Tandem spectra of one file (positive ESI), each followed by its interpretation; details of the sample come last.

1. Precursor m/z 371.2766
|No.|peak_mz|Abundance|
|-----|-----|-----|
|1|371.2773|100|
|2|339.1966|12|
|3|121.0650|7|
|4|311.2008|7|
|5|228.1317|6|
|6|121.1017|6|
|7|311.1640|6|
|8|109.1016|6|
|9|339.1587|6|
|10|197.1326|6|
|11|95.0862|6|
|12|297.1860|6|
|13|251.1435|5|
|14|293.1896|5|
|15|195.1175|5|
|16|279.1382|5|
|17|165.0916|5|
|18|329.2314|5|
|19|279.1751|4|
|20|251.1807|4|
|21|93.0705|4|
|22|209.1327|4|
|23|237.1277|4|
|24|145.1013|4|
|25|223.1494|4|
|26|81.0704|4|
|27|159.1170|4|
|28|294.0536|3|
Composition C19H40NaO5+; not identified further. Another ion of the same compound would help confirm this. Elutes at 10.7 min.

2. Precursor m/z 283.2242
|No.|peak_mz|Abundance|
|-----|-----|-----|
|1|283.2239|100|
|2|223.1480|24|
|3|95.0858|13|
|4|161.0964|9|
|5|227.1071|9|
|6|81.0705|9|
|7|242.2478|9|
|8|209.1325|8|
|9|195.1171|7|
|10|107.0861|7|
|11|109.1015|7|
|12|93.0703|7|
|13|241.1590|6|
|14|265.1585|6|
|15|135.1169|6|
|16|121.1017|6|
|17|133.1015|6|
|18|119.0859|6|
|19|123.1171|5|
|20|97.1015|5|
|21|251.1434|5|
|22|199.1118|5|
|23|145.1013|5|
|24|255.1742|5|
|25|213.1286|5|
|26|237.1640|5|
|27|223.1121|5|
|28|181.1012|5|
By mass alone: 81.0705 C6H9+. Elutes at 10.7 min.

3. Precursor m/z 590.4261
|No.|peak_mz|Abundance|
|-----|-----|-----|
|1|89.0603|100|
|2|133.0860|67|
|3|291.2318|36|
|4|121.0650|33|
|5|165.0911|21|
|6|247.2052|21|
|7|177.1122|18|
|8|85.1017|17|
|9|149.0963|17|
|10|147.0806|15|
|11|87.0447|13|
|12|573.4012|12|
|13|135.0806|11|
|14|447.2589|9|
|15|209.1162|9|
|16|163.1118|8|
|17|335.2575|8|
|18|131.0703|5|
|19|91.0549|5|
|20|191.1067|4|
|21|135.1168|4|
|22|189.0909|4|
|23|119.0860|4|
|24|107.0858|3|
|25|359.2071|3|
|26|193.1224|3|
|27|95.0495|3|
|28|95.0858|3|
[M+NH4]+ of C31H56O9; a weak lead is CCCCCCCCCc1ccc(OCCOCCOCCOCCOCCOCCOCCOCCO)cc1 or something close to it. Likely class: Phenol ethers. (p = 0.52). Elutes at 10.7 min.
Assigned peaks: m/z 85.1017 C6H13+; m/z 87.0447 C4H7O2+; m/z 91.0549 C7H7+; m/z 121.0650 C8H9O+; m/z 131.0703 C6H11O3+; m/z 135.0806 C9H11O+; m/z 147.0806 C10H11O+; m/z 149.0963 C10H13O+; m/z 163.1118 C11H15O+; m/z 165.0911 C10H13O2+; m/z 191.1067 C12H15O2+; m/z 291.2318 C19H31O2+; m/z 447.2589 C22H39O9+; m/z 573.4012 C31H57O9+ loss of NH3
Structure candidates for C31H56O9 [M+NH4]+, most likely first: CCCCCCCCCc1ccc(OCCOCCOCCOCCOCCOCCOCCOCCO)cc1 (30%); CCCCCCC(C)(C)c1ccc(OCCOCCOCCOCCOCCOCCOCCOCCO)cc1 (20%); none of these (50%)

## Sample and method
Source given for the study: environmental samples
Mass spectrometer: Q Exactive
Preparation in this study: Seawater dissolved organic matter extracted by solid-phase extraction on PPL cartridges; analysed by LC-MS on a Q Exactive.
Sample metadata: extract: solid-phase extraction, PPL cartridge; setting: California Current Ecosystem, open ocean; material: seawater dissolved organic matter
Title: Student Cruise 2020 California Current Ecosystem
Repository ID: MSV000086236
